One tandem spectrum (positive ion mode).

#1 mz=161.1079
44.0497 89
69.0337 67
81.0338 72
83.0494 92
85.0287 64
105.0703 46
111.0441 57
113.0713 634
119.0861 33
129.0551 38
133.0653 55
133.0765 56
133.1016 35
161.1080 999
Best ion formula, uncertain: C10H13N2+. This scan alone may not settle the call. CE 20.

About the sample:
Instrument: Thermo Orbitrap Exploris 480
Preparation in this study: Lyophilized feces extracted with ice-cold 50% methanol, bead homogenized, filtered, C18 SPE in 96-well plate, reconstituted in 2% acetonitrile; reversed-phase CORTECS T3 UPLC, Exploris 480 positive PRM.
This injection: material: feces; clinical group: healthy control; extract: 50% methanol, C18 solid phase extraction; sample source: Fecal sample; chromatography: Reversed phase; CORTECS UPLC T3 (50 x 2.1mm, 1.6um)
Project: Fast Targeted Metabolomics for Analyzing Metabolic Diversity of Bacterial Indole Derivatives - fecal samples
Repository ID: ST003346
